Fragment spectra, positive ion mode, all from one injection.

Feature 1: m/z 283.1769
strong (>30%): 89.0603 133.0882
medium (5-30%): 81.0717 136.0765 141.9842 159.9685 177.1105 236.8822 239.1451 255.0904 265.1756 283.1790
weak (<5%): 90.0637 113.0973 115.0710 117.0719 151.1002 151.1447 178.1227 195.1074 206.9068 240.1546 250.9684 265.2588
[M+H]+ of C12H26O7; best candidate, uncertain: Hexaethylene glycol, OCCOCCOCCOCCOCCOCCO. This scan alone may not settle the call. It comes off at 0.5 min.
Peaks:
- 283.1790: C12H27O7+ precursor
- 113.0973: C7H13O+
- 89.0603: C4H9O2+
Ranked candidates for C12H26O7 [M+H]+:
- Hexaethylene glycol, OCCOCCOCCOCCOCCOCCO (0.52)
- none of these (0.48)

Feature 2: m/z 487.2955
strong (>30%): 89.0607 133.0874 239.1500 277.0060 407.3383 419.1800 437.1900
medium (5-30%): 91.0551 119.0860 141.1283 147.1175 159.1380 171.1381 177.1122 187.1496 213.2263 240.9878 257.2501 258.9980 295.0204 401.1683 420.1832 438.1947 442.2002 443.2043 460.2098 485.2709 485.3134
Tentative composition C22H47O9S+. This scan alone may not settle the call. Much of the strong signal is not assigned to this ion. It comes off at 3.7 min.

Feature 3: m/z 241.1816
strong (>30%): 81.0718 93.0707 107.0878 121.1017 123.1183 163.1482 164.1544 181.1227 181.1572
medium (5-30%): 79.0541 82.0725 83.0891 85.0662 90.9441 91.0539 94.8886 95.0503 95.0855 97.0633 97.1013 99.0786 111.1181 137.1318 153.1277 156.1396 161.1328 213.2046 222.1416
Ion C14H25O3+, likely [M+H]+ of C14H24O3; structure open. It comes off at 3.6 min.
Peaks:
- 181.1227: C11H17O2+
- 163.1482: C12H19+
- 161.1328: C12H17+
- 153.1277: C10H17O+
- 123.1183: C9H15+
- 121.1017: C9H13+
- 111.1181: C8H15+
- 97.1013: C7H13+
- 95.0855: C7H11+
- 95.0503: C6H7O+
- 93.0707: C7H9+
- 91.0539: C7H7+
- 85.0662: C5H9O+
- 79.0541: C6H7+

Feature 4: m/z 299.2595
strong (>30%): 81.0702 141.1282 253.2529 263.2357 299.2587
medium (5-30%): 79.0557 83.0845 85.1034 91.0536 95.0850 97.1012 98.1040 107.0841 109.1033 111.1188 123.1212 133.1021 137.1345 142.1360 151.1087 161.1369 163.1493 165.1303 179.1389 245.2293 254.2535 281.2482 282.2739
Ion C18H35O3+, likely [M+H]+ of C18H34O3; structure open. It comes off at 5.3 min.
Peaks:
- 299.2587: C18H35O3+ precursor
- 281.2482: C18H33O2+
- 253.2529: C17H33O+
- 245.2293: C18H29+
- 163.1493: C12H19+
- 141.1282: C9H17O+
- 133.1021: C10H13+
- 97.1012: C7H13+
- 95.0850: C7H11+
- 81.0702: C6H9+
- 79.0557: C6H7+
Ranked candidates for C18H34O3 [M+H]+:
- 10-Oxooctadecanoic acid, CCCCCCCCC(=O)CCCCCCCCC(=O)O (0.25)
- FA 18:1+1O, CCCCCCCCC1OC1CCCCCCCC(=O)O (0.05)
- none of these (0.70)

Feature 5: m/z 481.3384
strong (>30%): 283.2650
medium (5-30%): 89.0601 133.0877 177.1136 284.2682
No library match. Candidate ion formulas, none certain: C24H49O9+ (67% of fragment height). Fragments with one fitting formula: 89.0601 C4H9O2+. Possible markers: 89.0601 (polyethylene glycol unit). It comes off at 5.5 min.

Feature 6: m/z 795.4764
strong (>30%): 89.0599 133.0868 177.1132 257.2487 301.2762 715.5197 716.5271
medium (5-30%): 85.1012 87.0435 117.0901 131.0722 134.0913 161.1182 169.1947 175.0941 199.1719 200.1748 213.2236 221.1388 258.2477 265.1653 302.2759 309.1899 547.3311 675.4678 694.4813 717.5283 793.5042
[M+H]+ of C36H74O16S; a weak lead is CCCCCCCCCCCCOCCOCCOCCOCCOCCOCCOCCOCCOCCOCCOCCOCCOS(=O)(=O)O or something close to it. It comes off at 3.8 min.
Peaks:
- 715.5197: C36H75O13+
- 309.1899: C18H29O2S+
- 301.2762: C18H37O3+
- 265.1653: C12H25O6+
- 257.2487: C16H33O2+
- 221.1388: C10H21O5+
- 213.2236: C14H29O+
- 177.1132: C8H17O4+
- 161.1182: C8H17O3+
- 133.0868: C6H13O3+
- 89.0599: C4H9O2+
- 87.0435: C4H7O2+
- 85.1012: C6H13+
Ranked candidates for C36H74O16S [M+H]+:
- CCCCCCCCCCCCOCCOCCOCCOCCOCCOCCOCCOCCOCCOCCOCCOCCOS(=O)(=O)O (0.54)
- none of these (0.46)

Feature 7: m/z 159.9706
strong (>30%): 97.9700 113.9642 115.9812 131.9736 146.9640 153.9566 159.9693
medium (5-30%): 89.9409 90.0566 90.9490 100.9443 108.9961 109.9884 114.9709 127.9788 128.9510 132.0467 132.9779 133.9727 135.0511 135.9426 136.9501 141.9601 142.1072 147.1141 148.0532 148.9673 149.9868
Reads as inorganic or metal-containing ion. It comes off at 0.5 min.

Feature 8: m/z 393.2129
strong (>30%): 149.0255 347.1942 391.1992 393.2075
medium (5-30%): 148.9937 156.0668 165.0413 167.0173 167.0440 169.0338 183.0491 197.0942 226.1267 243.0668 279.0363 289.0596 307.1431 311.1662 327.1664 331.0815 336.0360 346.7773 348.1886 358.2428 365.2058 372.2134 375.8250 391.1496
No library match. No confident formula. Fragments with one fitting formula: 156.0668 C7H10NO3+. It comes off at 1.4 min.

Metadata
Organism or sample type: Homo sapiens
Acquired on: maXis
Preparation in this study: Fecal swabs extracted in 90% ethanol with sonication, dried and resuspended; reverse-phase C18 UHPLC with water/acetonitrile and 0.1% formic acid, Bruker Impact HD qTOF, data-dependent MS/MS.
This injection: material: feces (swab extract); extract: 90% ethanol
Project: AMG 500 09202016
Tags: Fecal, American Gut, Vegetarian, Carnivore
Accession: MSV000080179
